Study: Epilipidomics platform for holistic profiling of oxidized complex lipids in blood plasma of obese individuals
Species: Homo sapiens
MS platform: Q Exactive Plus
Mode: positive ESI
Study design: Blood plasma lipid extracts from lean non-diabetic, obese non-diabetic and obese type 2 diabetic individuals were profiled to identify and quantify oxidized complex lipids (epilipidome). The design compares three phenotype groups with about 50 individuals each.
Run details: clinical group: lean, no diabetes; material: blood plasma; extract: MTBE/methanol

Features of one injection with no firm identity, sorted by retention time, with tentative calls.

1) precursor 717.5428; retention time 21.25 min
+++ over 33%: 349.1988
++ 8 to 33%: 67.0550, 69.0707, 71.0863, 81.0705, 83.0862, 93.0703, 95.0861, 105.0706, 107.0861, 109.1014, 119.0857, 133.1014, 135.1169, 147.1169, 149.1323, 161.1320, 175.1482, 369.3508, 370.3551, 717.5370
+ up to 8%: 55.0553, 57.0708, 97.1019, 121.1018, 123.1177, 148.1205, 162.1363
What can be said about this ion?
Fragments with one fitting formula: 133.1014 C10H13+, 123.1177 C9H15+, 121.1018 C9H13+, 119.0857 C9H11+, 109.1014 C8H13+, 107.0861 C8H11+, 105.0706 C8H9+, 97.1019 C7H13+, 95.0861 C7H11+, 93.0703 C7H9+, 83.0862 C6H11+, 81.0705 C6H9+.

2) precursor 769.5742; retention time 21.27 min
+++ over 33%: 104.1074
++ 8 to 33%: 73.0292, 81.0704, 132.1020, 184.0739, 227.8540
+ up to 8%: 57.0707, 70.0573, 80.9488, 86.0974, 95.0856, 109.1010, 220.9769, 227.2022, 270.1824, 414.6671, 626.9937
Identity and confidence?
Fragments with one fitting formula: 132.1020 C6H14NO2+, 104.1074 C5H14NO+, 95.0856 C7H11+, 81.0704 C6H9+. Commonly read as 104.1074 (choline), though other structures fit.

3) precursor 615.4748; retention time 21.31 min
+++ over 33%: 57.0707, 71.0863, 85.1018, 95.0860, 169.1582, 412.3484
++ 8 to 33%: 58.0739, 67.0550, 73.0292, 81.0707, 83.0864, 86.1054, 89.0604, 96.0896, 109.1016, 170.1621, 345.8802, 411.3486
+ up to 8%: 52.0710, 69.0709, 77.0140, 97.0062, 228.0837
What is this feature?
Fragments with one fitting formula: 109.1016 C8H13+, 95.0860 C7H11+, 89.0604 C4H9O2+, 85.1018 C6H13+, 81.0707 C6H9+, 73.0292 C3H5O2+.
